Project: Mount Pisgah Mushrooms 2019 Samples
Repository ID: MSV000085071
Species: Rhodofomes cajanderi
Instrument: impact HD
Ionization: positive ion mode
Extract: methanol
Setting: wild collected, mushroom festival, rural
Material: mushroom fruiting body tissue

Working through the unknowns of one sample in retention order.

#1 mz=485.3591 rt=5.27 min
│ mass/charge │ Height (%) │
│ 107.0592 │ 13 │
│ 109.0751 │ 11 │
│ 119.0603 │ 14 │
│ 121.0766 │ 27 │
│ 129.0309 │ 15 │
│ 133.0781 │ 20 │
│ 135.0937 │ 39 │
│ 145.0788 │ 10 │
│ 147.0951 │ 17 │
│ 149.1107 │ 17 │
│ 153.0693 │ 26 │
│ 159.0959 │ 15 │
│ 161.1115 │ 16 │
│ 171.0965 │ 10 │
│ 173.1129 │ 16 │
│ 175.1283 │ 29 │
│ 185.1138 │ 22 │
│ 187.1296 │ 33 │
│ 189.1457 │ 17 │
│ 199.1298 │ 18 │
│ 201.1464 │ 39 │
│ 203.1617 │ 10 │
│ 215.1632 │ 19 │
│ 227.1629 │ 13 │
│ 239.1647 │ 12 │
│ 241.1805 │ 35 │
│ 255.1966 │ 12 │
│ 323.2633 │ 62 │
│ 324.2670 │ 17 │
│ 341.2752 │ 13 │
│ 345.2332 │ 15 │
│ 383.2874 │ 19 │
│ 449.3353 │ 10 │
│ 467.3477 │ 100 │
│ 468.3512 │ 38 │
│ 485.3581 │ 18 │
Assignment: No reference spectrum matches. No confident formula. Precursor loses H2O to 467.3477. By mass alone: 119.0603 C7H7N2+.

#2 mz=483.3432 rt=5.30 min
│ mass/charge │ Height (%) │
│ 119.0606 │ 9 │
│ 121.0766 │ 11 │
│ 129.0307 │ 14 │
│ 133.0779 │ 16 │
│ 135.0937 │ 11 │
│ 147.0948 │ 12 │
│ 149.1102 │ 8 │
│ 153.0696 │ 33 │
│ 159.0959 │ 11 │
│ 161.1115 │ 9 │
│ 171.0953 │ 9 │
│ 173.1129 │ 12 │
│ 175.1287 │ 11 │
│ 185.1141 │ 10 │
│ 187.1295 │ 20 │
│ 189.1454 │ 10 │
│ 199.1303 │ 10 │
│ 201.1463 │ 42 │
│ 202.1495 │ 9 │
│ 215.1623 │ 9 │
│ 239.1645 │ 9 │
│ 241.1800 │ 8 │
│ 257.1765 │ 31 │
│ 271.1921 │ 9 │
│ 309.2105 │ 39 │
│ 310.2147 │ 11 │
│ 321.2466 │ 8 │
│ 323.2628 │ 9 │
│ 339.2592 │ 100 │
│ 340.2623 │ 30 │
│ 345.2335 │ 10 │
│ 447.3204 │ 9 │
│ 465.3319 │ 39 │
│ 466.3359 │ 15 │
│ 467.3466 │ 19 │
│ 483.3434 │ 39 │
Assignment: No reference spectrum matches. No confident formula. Precursor loses H2O to 465.3319. By mass alone: 119.0606 C7H7N2+.

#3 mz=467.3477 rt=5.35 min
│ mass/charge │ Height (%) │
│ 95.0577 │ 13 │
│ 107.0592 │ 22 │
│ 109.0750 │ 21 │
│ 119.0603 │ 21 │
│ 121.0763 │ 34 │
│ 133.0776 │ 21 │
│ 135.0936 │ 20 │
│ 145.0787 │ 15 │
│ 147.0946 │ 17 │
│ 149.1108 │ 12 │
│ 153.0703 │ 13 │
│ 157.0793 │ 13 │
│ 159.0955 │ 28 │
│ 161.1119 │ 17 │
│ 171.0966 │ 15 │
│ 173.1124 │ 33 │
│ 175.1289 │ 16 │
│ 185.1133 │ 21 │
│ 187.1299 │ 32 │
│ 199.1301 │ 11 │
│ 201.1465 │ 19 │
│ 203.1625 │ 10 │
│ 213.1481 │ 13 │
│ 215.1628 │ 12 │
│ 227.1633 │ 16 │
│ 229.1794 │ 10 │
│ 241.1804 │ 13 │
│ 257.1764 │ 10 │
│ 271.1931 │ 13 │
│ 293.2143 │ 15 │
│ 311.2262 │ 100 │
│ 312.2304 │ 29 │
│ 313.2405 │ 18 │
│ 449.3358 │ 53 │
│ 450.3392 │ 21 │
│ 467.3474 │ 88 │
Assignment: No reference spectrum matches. No confident formula. Precursor loses H2O to 449.3358. By mass alone: 121.0763 C7H9N2+, 119.0603 C7H7N2+.

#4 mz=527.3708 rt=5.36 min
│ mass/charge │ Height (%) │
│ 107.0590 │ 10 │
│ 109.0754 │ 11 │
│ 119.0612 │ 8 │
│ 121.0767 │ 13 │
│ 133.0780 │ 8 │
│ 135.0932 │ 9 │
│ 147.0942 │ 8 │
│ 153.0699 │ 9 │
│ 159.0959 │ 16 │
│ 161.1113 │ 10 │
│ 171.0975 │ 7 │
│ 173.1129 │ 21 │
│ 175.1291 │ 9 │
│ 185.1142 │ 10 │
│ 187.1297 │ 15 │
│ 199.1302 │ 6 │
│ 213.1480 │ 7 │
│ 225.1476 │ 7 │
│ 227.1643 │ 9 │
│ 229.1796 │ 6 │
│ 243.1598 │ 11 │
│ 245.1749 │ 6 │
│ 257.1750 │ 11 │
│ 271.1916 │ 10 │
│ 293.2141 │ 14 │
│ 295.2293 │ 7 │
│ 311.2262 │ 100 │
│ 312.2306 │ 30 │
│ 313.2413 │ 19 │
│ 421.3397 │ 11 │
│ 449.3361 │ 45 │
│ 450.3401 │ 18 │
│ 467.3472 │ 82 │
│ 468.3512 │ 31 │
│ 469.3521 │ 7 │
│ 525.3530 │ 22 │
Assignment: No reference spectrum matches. No confident formula. Precursor loses C2H4O2 to 467.3472. By mass alone: 109.0754 C6H9N2+.

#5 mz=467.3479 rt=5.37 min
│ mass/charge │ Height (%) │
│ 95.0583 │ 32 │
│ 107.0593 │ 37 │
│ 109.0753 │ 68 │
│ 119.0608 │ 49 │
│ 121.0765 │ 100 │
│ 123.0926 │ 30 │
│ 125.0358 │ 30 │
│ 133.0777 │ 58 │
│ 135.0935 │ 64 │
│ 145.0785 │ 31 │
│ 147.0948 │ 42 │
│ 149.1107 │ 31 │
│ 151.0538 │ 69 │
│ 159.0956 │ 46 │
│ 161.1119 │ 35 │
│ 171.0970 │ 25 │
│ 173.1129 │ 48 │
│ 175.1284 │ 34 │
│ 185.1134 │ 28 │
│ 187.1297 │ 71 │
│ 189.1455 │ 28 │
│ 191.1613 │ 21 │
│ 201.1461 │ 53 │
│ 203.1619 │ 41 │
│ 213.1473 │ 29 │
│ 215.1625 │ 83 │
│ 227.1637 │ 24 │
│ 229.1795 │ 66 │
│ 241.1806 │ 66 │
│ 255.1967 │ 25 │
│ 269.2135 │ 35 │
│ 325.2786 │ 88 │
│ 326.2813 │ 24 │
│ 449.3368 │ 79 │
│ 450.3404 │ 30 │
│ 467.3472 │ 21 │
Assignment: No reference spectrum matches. No confident formula. Precursor loses H2O to 449.3368. By mass alone: 121.0765 C7H9N2+, 119.0608 C7H7N2+, 109.0753 C6H9N2+.

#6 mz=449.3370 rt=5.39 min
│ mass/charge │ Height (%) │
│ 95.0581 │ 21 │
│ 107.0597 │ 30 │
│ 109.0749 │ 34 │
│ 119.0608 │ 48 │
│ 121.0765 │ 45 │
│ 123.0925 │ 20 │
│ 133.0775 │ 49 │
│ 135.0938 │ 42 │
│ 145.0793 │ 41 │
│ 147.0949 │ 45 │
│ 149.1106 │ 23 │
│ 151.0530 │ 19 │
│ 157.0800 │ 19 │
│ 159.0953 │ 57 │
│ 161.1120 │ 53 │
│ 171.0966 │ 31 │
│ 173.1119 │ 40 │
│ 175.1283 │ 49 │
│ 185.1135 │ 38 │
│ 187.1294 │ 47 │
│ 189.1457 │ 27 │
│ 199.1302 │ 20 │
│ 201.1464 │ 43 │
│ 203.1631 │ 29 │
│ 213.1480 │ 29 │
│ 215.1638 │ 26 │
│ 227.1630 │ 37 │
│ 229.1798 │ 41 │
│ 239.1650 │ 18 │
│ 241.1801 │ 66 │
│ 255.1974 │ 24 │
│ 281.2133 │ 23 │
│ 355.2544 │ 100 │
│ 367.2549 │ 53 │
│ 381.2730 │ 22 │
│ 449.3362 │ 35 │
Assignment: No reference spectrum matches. No confident formula. Precursor loses C5H8 to 381.2730. By mass alone: 123.0925 C7H11N2+, 119.0608 C7H7N2+, 107.0597 C6H7N2+.

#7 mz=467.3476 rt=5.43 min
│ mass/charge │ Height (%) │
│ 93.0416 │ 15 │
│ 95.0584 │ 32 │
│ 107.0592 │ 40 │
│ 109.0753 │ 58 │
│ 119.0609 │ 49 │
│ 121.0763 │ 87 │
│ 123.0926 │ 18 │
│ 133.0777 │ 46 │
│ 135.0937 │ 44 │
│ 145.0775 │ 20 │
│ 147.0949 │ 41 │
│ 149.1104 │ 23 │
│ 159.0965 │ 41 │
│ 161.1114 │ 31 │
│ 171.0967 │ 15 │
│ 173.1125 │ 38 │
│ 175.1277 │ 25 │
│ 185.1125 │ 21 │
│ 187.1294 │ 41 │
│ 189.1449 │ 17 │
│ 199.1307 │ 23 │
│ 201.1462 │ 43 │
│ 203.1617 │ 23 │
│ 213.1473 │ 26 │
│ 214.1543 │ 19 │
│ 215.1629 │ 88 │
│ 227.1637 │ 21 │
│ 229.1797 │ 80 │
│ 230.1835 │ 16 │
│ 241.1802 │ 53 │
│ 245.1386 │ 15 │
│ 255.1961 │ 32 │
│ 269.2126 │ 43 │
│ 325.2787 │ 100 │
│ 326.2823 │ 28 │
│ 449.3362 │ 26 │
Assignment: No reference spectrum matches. No confident formula. Precursor loses H2O to 449.3362. By mass alone: 121.0763 C7H9N2+, 109.0753 C6H9N2+.

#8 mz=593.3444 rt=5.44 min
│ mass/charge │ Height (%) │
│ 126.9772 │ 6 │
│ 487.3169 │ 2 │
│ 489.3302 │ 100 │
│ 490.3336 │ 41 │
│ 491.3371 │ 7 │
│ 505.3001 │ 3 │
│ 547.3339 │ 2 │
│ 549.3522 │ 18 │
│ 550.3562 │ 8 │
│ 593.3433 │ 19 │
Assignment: Ion formula probably C34H50NaO7+.

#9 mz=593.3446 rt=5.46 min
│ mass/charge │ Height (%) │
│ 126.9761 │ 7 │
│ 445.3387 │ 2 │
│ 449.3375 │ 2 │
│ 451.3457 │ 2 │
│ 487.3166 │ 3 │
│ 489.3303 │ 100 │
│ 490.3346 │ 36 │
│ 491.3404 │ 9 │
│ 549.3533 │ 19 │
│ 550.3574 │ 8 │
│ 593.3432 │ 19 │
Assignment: Ion formula probably C34H50NaO7+.

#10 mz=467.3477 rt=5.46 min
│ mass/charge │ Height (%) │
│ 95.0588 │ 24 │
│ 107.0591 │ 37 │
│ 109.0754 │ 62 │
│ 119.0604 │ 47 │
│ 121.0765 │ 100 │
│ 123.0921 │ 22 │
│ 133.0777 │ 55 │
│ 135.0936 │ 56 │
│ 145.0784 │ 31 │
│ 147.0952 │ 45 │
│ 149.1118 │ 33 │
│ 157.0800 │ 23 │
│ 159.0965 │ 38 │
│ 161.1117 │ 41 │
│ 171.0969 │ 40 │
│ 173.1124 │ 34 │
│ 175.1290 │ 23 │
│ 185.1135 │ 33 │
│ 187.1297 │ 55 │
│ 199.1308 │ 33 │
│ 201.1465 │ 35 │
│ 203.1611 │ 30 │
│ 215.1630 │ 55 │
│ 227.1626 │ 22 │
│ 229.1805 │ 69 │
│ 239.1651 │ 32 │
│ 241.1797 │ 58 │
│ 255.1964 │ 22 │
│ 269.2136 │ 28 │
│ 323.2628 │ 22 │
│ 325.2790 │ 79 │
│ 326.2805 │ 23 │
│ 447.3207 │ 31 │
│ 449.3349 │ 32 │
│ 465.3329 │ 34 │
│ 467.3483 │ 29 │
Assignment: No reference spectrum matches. No confident formula. Precursor loses H2O to 449.3349. By mass alone: 123.0921 C7H11N2+, 119.0604 C7H7N2+, 109.0754 C6H9N2+.

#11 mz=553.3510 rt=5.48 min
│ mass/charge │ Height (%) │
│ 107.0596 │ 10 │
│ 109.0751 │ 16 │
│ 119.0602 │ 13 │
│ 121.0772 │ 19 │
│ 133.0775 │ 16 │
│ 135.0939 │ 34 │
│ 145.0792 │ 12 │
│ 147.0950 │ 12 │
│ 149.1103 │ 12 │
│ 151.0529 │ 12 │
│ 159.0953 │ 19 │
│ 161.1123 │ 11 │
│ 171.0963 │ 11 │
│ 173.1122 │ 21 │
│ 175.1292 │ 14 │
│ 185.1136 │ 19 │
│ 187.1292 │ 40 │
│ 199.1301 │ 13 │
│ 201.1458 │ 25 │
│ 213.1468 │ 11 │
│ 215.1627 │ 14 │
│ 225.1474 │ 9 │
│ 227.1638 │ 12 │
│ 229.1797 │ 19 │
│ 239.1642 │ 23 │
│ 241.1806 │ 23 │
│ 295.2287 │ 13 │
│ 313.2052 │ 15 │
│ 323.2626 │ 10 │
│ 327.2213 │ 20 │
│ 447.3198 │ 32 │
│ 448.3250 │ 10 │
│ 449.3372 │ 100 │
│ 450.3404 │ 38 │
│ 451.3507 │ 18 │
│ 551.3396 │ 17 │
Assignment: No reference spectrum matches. No confident formula. By mass alone: 119.0602 C7H7N2+, 107.0596 C6H7N2+.

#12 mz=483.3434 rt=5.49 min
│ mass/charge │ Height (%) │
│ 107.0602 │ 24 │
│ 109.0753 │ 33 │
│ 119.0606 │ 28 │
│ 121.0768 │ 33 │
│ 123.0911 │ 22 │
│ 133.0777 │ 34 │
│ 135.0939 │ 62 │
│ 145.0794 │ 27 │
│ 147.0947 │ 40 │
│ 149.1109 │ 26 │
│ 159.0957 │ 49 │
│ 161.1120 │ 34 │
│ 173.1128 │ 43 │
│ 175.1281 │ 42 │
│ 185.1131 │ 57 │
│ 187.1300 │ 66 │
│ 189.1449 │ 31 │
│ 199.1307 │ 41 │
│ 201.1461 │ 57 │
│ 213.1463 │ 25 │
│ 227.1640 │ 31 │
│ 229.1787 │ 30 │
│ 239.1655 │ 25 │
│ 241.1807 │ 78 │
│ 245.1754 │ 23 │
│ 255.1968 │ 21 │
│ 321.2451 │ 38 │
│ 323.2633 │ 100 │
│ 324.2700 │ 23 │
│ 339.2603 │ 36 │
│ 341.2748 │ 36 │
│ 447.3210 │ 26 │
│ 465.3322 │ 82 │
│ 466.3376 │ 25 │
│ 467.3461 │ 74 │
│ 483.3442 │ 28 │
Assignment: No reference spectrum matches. No confident formula. Precursor loses H2O to 465.3322, 2 H2O to 447.3210. By mass alone: 123.0911 C7H11N2+, 119.0606 C7H7N2+, 109.0753 C6H9N2+, 107.0602 C6H7N2+.

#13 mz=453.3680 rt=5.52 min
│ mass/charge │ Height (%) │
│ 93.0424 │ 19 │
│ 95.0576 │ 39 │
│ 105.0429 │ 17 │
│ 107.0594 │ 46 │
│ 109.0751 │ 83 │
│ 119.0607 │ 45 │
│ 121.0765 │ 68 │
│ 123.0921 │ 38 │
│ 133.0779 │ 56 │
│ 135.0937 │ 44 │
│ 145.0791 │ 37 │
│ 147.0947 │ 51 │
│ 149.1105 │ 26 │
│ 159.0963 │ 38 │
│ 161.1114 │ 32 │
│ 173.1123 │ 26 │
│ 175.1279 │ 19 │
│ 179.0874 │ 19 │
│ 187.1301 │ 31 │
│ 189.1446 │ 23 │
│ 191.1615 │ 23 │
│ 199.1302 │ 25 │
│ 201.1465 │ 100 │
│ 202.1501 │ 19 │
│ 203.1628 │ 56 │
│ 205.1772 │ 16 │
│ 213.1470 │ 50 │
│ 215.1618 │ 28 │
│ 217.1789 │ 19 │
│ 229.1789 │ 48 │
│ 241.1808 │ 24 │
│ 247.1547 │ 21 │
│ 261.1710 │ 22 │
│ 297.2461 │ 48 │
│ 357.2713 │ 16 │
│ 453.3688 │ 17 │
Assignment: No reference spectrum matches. No confident formula. By mass alone: 123.0921 C7H11N2+, 119.0607 C7H7N2+, 109.0751 C6H9N2+.

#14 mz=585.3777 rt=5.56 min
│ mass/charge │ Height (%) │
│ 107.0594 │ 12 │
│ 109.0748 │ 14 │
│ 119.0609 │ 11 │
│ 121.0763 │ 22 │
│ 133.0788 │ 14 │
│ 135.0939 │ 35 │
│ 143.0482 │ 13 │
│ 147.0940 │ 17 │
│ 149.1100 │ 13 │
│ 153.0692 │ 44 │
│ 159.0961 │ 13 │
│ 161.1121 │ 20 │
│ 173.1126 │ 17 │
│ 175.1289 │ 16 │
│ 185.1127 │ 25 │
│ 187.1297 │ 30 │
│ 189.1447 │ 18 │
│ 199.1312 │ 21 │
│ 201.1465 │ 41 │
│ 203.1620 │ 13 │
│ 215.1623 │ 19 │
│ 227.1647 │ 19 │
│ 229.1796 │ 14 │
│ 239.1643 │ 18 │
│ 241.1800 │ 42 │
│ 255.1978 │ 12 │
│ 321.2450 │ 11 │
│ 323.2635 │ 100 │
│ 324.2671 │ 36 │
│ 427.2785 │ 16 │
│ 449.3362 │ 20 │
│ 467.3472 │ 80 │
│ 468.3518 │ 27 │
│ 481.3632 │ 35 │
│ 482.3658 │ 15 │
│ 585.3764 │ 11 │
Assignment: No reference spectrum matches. No confident formula. By mass alone: 121.0763 C7H9N2+, 119.0609 C7H7N2+.

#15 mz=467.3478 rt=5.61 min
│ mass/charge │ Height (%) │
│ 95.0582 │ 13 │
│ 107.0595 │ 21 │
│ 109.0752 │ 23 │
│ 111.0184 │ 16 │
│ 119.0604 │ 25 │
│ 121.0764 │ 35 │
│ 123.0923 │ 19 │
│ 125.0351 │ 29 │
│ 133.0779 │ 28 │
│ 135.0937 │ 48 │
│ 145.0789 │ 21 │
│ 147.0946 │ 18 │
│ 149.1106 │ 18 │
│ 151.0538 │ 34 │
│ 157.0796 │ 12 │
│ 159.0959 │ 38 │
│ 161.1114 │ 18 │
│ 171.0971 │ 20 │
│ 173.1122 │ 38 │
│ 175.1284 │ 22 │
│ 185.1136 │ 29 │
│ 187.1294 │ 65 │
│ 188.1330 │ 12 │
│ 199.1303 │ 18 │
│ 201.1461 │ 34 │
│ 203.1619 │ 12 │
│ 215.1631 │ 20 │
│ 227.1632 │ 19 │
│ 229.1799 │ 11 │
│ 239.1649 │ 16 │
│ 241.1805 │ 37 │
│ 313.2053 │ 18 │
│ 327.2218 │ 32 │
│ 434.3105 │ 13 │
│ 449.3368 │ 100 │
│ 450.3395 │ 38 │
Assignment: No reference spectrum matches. No confident formula. Precursor loses H2O to 449.3368. By mass alone: 123.0923 C7H11N2+, 121.0764 C7H9N2+, 119.0604 C7H7N2+, 111.0184 C4H3N2O2+, 109.0752 C6H9N2+, 107.0595 C6H7N2+.

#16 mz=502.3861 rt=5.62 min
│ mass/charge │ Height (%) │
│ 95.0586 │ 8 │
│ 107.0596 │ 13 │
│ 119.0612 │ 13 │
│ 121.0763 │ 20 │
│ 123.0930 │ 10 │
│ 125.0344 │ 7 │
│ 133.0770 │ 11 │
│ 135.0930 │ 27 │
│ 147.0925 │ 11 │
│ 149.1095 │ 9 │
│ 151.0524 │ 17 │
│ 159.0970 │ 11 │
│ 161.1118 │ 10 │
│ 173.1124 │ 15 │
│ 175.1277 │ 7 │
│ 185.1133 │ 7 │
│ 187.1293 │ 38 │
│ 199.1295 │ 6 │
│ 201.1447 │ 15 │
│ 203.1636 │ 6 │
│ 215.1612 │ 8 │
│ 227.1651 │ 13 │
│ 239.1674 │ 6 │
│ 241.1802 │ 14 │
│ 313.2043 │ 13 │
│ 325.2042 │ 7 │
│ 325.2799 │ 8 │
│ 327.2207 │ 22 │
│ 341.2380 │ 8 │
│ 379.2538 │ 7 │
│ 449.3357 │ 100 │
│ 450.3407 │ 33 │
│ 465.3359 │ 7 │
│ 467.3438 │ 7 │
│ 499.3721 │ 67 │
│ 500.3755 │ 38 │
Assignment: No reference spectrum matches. No confident formula. By mass alone: 125.0344 C5H5N2O2+, 121.0763 C7H9N2+, 107.0596 C6H7N2+.
